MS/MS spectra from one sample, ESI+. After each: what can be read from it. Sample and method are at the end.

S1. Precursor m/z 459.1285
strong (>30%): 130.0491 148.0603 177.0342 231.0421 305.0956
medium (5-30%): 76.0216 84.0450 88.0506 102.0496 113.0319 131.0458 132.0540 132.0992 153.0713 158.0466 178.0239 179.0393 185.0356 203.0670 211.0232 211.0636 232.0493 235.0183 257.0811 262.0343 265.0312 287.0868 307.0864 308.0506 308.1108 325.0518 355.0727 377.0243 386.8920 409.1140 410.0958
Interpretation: Likely metal adduct ion. Confidence 0.52. Elutes at 0.5 min.

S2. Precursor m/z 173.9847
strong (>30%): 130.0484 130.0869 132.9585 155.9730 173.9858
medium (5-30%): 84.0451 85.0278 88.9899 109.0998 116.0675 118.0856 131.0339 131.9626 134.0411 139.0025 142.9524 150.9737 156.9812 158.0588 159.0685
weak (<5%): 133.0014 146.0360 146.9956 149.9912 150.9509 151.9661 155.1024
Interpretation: Tentative composition C5H4NO4S+. A better scan would help confirm this. Elutes at 0.5 min.

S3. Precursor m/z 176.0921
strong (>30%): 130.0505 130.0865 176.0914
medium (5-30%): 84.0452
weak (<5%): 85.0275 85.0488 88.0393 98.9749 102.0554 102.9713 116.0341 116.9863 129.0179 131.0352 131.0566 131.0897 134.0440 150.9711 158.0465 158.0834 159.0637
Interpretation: [M+H]+ of C7H13NO4, probably Poly(gamma-ethyl L-glutamate), CCOC(=O)CCC(N)C(=O)O. Likely class: Carboxylic acids and derivatives. Confidence 0.74. Elutes at 0.6 min.
Ranked candidates for C7H13NO4 [M+H]+: Poly(gamma-ethyl L-glutamate), CCOC(=O)CCC(N)C(=O)O (74%); something else (26%)
Assigned peaks: 84.0452 C4H6NO+; 85.0275 C4H5O2+; 88.0393 C3H6NO2+; 102.0554 C4H8NO2+ (*CCC(N)C(=O)O); 130.0505 C5H8NO3+; 130.0865 C6H12NO2+; 134.0440 C4H8NO4+; 159.0637 C7H11O4+; 176.0914 C7H14NO4+ precursor

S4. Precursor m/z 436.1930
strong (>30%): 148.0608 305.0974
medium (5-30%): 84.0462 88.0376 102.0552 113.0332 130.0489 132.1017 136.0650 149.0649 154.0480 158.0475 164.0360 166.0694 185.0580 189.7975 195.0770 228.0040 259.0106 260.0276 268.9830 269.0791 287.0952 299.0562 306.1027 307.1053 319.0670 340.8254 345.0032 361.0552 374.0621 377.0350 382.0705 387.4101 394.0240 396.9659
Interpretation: Small ions: 130.0489 C5H8NO3+, 113.0332 C4H5N2O2+, 102.0552 C4H8NO2+. Formula: undetermined. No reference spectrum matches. Elutes at 0.6 min.

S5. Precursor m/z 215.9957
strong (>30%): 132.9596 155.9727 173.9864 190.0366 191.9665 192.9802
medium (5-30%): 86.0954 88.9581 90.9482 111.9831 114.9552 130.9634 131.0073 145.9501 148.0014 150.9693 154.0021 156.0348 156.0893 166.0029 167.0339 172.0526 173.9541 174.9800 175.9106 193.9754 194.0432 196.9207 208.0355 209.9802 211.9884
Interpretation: Tentative composition C7H6NO5S+. Some main peaks are unassigned, so the spectrum may be mixed. Elutes at 0.6 min.

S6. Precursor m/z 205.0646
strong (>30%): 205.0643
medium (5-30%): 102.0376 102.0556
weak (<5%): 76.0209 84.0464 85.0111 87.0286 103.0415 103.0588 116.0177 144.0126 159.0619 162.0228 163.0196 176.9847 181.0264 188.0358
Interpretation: C7H13N2O3S+; most likely C7H12N2O3S as [M+H]+. No structure assigned. Likely class: Carboxylic acids and derivatives. Confidence 0.75. Elutes at 0.6 min.
Ranked candidates for C7H12N2O3S [M+H]+: 2-[(2-methyl-1,3-thiazolidine-4-carbonyl)amino]acetic acid, CC1NC(C(=O)NCC(=O)O)CS1 (24%); C=CSCC(N)C(=O)NCC(=O)O (in silico) (4%); something else (72%)
Assigned peaks: 76.0209 C2H6NS+; 85.0111 C4H5S+; 102.0376 C4H8NS+; 102.0556 C4H8NO2+; 188.0358 C7H10NO3S+; 205.0643 C7H13N2O3S+ precursor

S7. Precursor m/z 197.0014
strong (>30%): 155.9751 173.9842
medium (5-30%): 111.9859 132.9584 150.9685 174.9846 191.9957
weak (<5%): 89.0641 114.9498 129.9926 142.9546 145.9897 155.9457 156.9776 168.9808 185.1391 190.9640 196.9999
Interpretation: Likely inorganic or metal-containing ion. Confidence 0.80. Elutes at 0.6 min.

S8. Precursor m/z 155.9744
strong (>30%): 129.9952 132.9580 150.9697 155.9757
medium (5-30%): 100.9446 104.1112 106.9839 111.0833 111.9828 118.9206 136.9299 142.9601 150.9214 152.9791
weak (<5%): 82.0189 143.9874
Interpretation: Likely inorganic or metal-containing ion. A better scan would help confirm this. Confidence 0.69. Elutes at 0.7 min.

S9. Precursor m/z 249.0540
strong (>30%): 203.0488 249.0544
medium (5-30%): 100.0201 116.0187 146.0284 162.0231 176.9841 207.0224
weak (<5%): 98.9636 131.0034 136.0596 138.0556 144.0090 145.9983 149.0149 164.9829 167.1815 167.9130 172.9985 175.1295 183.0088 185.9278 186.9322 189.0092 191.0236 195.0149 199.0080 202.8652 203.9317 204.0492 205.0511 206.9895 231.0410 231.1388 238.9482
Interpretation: C8H13N2O5S+; most likely C8H12N2O5S as [M+H]+. No structure assigned. Likely class: Carboxylic acids and derivatives. A better scan would help confirm this. Confidence 0.85. Elutes at 0.8 min.
Ranked candidates for C8H12N2O5S [M+H]+: CC1(C(=O)O)NC(C(=O)NCC(=O)O)CS1 (in silico) (14%); something else (86%)
Assigned peaks: 100.0201 C4H6NS+; 176.9841 C5H5O5S+; 203.0488 C7H11N2O3S+; 231.0410 C8H11N2O4S+; 249.0544 C8H13N2O5S+ precursor

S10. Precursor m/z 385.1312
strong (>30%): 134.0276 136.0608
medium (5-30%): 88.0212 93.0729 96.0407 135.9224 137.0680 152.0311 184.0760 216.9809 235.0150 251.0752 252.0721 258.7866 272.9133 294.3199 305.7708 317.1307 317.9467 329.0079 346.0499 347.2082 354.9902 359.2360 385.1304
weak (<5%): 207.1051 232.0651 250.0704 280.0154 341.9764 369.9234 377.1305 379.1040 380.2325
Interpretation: Tentatively S-adenosylhomocysteine, Nc1ncnc2c1ncn2C1OC(CSCCC(N)C(=O)O)C(O)C1O (C14H20N6O5S, [M+H]+). Likely class: 5'-deoxyribonucleosides. Confidence 0.58. Elutes at 0.8 min.
Ranked candidates for C14H20N6O5S [M+H]+: S-adenosylhomocysteine, Nc1ncnc2c1ncn2C1OC(CSCCC(N)C(=O)O)C(O)C1O (58%); CNC(CSCC1OC(n2cnc3c(N)ncnc32)C(O)C1O)C(=O)O (in silico) (3%); something else (39%)
Assigned peaks: 88.0212 C3H6NS+; 134.0276 C4H8NO2S+; 251.0752 C10H11N4O4+; 252.0721 C9H10N5O4+; 385.1304 C14H21N6O5S+ precursor

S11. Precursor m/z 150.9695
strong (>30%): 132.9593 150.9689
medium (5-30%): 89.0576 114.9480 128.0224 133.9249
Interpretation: Tentative composition C3H3O5S+. Confidence 0.83. Elutes at 1.0 min.
Assigned peaks: 132.9593 C3HO4S+; 150.9689 C3H3O5S+ precursor

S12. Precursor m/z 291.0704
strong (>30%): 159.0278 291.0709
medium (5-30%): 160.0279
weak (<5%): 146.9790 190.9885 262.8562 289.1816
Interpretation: Tentatively Inosine, O=c1nc[nH]c2c1ncn2C1OC(CO)C(O)C1O (C10H12N4O5, [M+Na]+). Likely class: Purine nucleosides. A better scan would help confirm this. Confidence 0.69. Elutes at 1.0 min.
Ranked candidates for C10H12N4O5 [M+Na]+: Inosine, O=c1nc[nH]c2c1ncn2C1OC(CO)C(O)C1O (69%); Allopurinol riboside, OCC1OC(n2ncc3c(O)ncnc32)C(O)C1O (4%); something else (27%)

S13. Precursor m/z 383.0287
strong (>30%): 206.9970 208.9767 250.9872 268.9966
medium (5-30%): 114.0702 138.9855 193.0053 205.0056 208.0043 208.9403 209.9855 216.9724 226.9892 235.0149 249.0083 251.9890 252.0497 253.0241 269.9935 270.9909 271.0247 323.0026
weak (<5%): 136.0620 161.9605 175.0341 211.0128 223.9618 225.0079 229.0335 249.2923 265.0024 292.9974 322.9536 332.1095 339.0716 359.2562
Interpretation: Precursor loses C5H8O4 to 250.9872, C6H8O6 to 206.9970. Formula: undetermined. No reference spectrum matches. Elutes at 1.1 min.

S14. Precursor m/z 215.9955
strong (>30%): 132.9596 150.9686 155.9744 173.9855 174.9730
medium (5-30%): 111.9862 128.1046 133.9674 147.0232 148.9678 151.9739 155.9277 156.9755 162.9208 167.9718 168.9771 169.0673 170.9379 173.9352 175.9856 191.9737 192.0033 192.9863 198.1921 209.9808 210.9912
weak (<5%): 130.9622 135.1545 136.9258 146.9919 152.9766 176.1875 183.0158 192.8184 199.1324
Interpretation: Likely inorganic or metal-containing ion. Confidence 0.80. Elutes at 1.2 min.

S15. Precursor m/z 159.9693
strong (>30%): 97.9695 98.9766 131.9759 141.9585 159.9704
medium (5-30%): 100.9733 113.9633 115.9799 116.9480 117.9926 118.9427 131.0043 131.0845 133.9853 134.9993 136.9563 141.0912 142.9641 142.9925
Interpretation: Tentative composition C4H2NO4S+. Confidence 0.60. Elutes at 1.2 min.
Assigned peaks: 97.9695 C3NOS+; 98.9766 C3HNOS+•; 113.9633 C3NO2S+; 115.9799 C3H2NO2S+; 141.9585 C4NO3S+; 159.9704 C4H2NO4S+ precursor

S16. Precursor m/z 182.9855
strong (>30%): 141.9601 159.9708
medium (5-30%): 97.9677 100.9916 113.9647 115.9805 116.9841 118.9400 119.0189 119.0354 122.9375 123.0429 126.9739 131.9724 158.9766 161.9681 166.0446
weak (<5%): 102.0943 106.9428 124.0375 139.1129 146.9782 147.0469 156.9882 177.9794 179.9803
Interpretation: Likely inorganic or metal-containing ion. Confidence 0.80. Elutes at 1.2 min.

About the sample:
Sample origin: Mus musculus
Instrument: maXis
Sample metadata: health: autism spectrum disorder model
Title: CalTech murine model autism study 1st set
